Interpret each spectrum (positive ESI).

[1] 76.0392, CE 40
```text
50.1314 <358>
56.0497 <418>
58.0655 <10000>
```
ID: Ion formula C2H6NO2+; adduct and structure open. Some main peaks are unassigned, so the spectrum may be mixed. The spectrum may be mixed. Elutes at 8.1 min.

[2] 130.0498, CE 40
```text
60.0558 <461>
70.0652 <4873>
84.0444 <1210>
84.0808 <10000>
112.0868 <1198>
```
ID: Tentative composition C5H8NO3+. Some main peaks are unassigned, so the spectrum may be mixed. The spectrum may be mixed. Elutes at 8.2 min.

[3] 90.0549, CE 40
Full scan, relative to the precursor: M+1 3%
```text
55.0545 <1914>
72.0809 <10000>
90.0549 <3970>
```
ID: Ion formula C3H8NO2+; adduct and structure open. Some main peaks are unassigned, so the spectrum may be mixed. Elutes at 8.3 min.

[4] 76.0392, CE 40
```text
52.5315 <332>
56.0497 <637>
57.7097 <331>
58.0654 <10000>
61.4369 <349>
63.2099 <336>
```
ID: Ion formula C2H6NO2+; adduct and structure open. Some main peaks are unassigned, so the spectrum may be mixed. The spectrum may be mixed. Elutes at 8.3 min.

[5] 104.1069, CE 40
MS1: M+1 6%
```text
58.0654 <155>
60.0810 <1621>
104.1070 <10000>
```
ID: [M]+ of C5H14NO; best candidate, uncertain: Choline, C[N+](C)(C)CCO. (p = 0.62). Elutes at 8.4 min.
Candidates for C5H14NO [M]+, with the chance of each: Choline, C[N+](C)(C)CCO, p=62% | not listed, p=38%
Peaks: 58.0654 C3H8N+ (C2H6O lost) | 60.0810 C3H10N+ (C2H4O lost) | 104.1070 precursor

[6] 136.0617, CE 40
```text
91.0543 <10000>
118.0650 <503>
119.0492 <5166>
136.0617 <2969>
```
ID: Ion formula C5H6N5+; adduct and structure open. Some main peaks are unassigned, so the spectrum may be mixed. The spectrum may be mixed. Elutes at 8.4 min.

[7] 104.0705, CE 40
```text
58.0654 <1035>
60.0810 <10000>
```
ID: Likely formula C4H9NO2 ([M+H]+, ion C4H10NO2+). (p = 0.87) The spectrum may be mixed. Elutes at 8.4 min.
Candidates, with the chance of each: 2-aminobutyric acid, CCC(N)C(=O)O as [M+H]+, p=14% | gamma-Aminobutyric acid, NCCCC(=O)O as [M+H]+, p=3% | carboxy(trimethyl)azanium, C[N+](C)(C)C(=O)O as [M]+, p=3% | not listed, p=80%
Peaks: 58.0654 C3H8N+ (CH2O2 lost) | 60.0810 C3H10N+ (CO2 lost)

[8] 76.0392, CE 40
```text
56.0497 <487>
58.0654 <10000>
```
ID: Tentative composition C2H6NO2+. Some main peaks are unassigned, so the spectrum may be mixed. The spectrum may be mixed. Elutes at 8.5 min.

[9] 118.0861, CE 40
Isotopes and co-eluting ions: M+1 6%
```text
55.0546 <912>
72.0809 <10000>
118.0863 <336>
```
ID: Ion formula C5H12NO2+; adduct and structure open. Likely class: Carboxylic acids and derivatives. (p = 1.00). Elutes at 8.6 min.
Peaks: 55.0546 C4H7+ (CH5NO2 lost) | 72.0809 C4H10N+ (CH2O2 lost) | 118.0863 precursor

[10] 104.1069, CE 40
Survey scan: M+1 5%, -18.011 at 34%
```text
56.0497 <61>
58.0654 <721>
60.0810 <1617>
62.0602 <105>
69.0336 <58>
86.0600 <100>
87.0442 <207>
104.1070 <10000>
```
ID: [M]+ of C5H14NO; best candidate, uncertain: Choline, C[N+](C)(C)CCO. Likely class: Organonitrogen compounds. (p = 0.70). Elutes at 8.6 min.
Candidates for C5H14NO [M]+, with the chance of each: Choline, C[N+](C)(C)CCO, p=70% | not listed, p=30%
Peaks: 58.0654 C3H8N+ (C2H6O lost) | 60.0810 C3H10N+ (C2H4O lost) | 62.0602 C2H8NO+ (C3H6 lost) | 104.1070 precursor

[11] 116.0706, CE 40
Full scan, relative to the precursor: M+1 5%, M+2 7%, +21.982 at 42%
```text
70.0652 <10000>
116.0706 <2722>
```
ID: Likely Proline, O=C(O)C1CCCN1 or a close isomer (C5H9NO2, [M+H]+). (p = 0.84). Elutes at 8.6 min.
Candidates for C5H9NO2 [M+H]+, with the chance of each: Proline, O=C(O)C1CCCN1, p=49% | not listed, p=51%
Peaks: 70.0652 C4H8N+ (CH2O2 lost) | 116.0706 precursor

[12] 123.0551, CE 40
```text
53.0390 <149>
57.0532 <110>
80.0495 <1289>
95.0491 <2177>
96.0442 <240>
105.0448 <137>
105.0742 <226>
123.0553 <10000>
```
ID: Ion formula C6H7N2O+; adduct and structure open. The spectrum may be mixed. Elutes at 8.6 min.

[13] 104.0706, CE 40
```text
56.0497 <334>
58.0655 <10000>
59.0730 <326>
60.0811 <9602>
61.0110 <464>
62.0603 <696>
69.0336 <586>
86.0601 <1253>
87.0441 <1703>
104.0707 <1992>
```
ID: Likely formula C4H9NO2 ([M+H]+, ion C4H10NO2+). (p = 0.72) The spectrum may be mixed. Elutes at 8.6 min.
Peaks: 58.0655 C3H8N+ (CH2O2 lost) | 60.0811 C3H10N+ (CO2 lost) | 62.0603 C2H8NO+ (C2H2O lost) | 69.0336 C4H5O+ (H2O + NH3 lost) | 86.0601 C4H8NO+ (H2O lost) | 87.0441 C4H7O2+ (NH3 lost) | 104.0707 precursor

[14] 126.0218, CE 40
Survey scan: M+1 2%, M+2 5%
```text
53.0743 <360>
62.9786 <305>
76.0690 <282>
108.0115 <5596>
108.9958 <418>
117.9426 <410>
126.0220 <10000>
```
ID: [M+H]+ of C2H7NO3S; best candidate, uncertain: Taurine, NCCS(=O)(=O)O. (p = 0.65). Elutes at 8.7 min.
Candidates for C2H7NO3S [M+H]+, with the chance of each: Taurine, NCCS(=O)(=O)O, p=65% | not listed, p=35%
Peaks: 108.0115 C2H6NO2S+ (H2O lost) | 108.9958 C2H5O3S+ (NH3 lost) | 126.0220 precursor

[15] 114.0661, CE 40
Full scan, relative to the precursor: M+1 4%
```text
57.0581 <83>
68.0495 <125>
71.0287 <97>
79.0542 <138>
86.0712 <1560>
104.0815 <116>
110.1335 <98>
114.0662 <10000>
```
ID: [M+H]+ of C4H7N3O; a weak lead is Creatinine, CN1CC(=O)NC1=N or something close to it. (p = 0.52). Elutes at 8.7 min.
Candidates, with the chance of each: Creatinine, CN1CC(=O)NC1=N as [M+H]+, p=26% | Creatine, CN(CC(=O)O)C(=N)N as [M+H-H2O]+, p=12% | not listed, p=62%
Peaks: 86.0712 C3H8N3+ (CO lost) | 114.0662 precursor

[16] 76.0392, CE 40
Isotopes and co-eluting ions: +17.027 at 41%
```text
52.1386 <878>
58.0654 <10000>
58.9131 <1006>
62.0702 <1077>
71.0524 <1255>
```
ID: Ion formula C2H6NO2+; adduct and structure open. Some main peaks are unassigned, so the spectrum may be mixed. Elutes at 8.7 min.

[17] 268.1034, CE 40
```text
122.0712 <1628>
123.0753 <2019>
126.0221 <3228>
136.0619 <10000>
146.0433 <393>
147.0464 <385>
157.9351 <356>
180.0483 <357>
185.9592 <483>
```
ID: [M+H]+ of C10H13N5O4; a weak lead is Adenosine, Nc1ncnc2c1ncn2C1OC(CO)C(O)C1O or something close to it. (p = 0.58) The spectrum may be mixed. Elutes at 8.8 min.
Candidates for C10H13N5O4 [M+H]+, with the chance of each: Adenosine, Nc1ncnc2c1ncn2C1OC(CO)C(O)C1O, p=14% | not listed, p=86%
Peaks: 122.0712 C6H8N3+ (C4H6N2O4 lost) | 136.0619 C5H6N5+ (C5H8O4 lost)

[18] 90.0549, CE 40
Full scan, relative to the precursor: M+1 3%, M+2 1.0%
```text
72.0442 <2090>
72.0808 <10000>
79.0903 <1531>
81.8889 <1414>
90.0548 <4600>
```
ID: Tentative composition C3H8NO2+. Some main peaks are unassigned, so the spectrum may be mixed. Elutes at 8.9 min.

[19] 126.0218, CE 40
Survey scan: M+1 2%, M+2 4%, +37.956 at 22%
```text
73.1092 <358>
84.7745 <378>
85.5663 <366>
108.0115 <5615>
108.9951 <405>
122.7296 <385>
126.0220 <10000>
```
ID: C2H7NO3S, seen as [M+H]+; assigned to Taurine, NCCS(=O)(=O)O. Likely class: Organic sulfonic acids and derivatives. (p = 0.93). Elutes at 8.9 min.
Candidates for C2H7NO3S [M+H]+, with the chance of each: Taurine, NCCS(=O)(=O)O, p=93% | not listed, p=7%
Peaks: 108.0115 C2H6NO2S+ (H2O lost) | 108.9951 C2H5O3S+ (NH3 lost) | 126.0220 precursor

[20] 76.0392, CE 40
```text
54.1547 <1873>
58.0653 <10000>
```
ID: Tentative composition C2H6NO2+. This scan alone may not settle the call. Some main peaks are unassigned, so the spectrum may be mixed. Elutes at 8.9 min.

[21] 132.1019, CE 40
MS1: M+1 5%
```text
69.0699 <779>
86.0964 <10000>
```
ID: [M+H]+ of C6H13NO2; a weak lead is Isoleucine, CCC(C)C(N)C(=O)O or something close to it. (p = 0.53). Elutes at 9.1 min.
Candidates for C6H13NO2 [M+H]+, with the chance of each: Isoleucine, CCC(C)C(N)C(=O)O, p=32% | Leucine, CC(C)CC(N)C(=O)O, p=9% | Norleucine, CCCCC(N)C(=O)O, p=3% | not listed, p=56%
Peaks: 69.0699 C5H9+ (CH5NO2 lost) | 86.0964 C5H12N+ (CH2O2 lost)

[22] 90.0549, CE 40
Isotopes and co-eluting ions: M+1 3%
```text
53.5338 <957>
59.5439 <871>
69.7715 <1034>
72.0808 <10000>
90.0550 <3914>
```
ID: Ion formula C3H8NO2+; adduct and structure open. This scan alone may not settle the call. Some main peaks are unassigned, so the spectrum may be mixed. Elutes at 9.1 min.

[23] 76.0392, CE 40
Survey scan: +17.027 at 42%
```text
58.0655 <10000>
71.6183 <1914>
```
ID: Tentative composition C2H6NO2+. This scan alone may not settle the call. Some main peaks are unassigned, so the spectrum may be mixed. Elutes at 9.1 min.

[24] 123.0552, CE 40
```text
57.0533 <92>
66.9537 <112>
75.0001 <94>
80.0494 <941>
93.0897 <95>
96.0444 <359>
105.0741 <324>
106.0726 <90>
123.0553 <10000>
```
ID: Likely Nicotinamide, NC(=O)c1cccnc1 (C6H6N2O, [M+H]+). This scan alone may not settle the call. (p = 0.88) The spectrum may be mixed. Elutes at 9.2 min.
Candidates for C6H6N2O [M+H]+, with the chance of each: Nicotinamide, NC(=O)c1cccnc1, p=88% | not listed, p=12%
Peaks: 80.0494 C5H6N+ (HNCO lost) | 96.0444 C5H6NO+ (HCN lost) | 123.0553 precursor

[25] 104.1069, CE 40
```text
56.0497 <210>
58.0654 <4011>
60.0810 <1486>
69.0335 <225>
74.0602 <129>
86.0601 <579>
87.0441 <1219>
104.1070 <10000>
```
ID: Likely Choline, C[N+](C)(C)CCO or a close isomer (C5H14NO, [M]+). (p = 0.80) The spectrum may be mixed. Elutes at 9.2 min.
Candidates for C5H14NO [M]+, with the chance of each: Choline, C[N+](C)(C)CCO, p=47% | not listed, p=53%
Peaks: 56.0497 C3H6N+ (C2H8O lost) | 58.0654 C3H8N+ (C2H6O lost) | 60.0810 C3H10N+ (C2H4O lost) | 104.1070 precursor

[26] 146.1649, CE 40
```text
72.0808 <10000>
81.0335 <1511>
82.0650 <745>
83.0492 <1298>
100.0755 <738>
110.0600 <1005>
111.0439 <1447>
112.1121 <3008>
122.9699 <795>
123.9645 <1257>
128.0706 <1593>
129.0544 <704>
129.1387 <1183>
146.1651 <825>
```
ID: Tentative composition C7H20N3+. This scan alone may not settle the call. (p = 0.77) The spectrum may be mixed. Elutes at 9.2 min.
Candidates for C7H19N3 [M+H]+, with the chance of each: N'-[2-(ethylamino)ethyl]propane-1,3-diamine, CCNCCNCCCN (in silico), p=7% | spermidine, NCCCCNCCCN, p=5% | not listed, p=88%
Peaks: 72.0808 C4H10N+ (C3H10N2 lost) | 129.1387 C7H17N2+ (NH3 lost) | 146.1651 precursor

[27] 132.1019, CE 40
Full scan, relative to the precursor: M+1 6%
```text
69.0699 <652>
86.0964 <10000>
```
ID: [M+H]+ of C6H13NO2; a weak lead is Isoleucine, CCC(C)C(N)C(=O)O or something close to it. (p = 0.53). Elutes at 9.3 min.
Candidates for C6H13NO2 [M+H]+, with the chance of each: Isoleucine, CCC(C)C(N)C(=O)O, p=32% | Leucine, CC(C)CC(N)C(=O)O, p=9% | Norleucine, CCCCC(N)C(=O)O, p=3% | not listed, p=56%
Peaks: 69.0699 C5H9+ (CH5NO2 lost) | 86.0964 C5H12N+ (CH2O2 lost)

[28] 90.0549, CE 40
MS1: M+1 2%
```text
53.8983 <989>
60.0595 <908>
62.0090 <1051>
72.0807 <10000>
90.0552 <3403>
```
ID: Tentative composition C3H8NO2+. Some main peaks are unassigned, so the spectrum may be mixed. Elutes at 9.3 min.

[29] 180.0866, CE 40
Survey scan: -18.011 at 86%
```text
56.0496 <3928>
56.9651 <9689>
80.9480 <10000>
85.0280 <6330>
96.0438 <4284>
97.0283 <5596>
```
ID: Ion formula C6H14NO5+; adduct and structure open. This scan alone may not settle the call. (p = 0.92). Elutes at 9.3 min.
Candidates for C6H13NO5 [M+H]+, with the chance of each: 2-amino-6-(hydroxymethyl)oxane-3,4,5-triol, NC1OC(CO)C(O)C(O)C1O, p=10% | not listed, p=90%
Peaks: 56.0496 C3H6N+ (C3H8O5 lost) | 85.0280 C4H5O2+ (C2H9NO3 lost) | 96.0438 C5H6NO+ (CH8O4 lost) | 97.0283 C5H5O2+ (CH9NO3 lost)

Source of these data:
Sample origin: Mus musculus
Instrument: Thermo Q Exactive Plus Orbitrap
Treatment: untreated
Material: bone marrow-derived macrophages
Genotype: ApoE knockout
This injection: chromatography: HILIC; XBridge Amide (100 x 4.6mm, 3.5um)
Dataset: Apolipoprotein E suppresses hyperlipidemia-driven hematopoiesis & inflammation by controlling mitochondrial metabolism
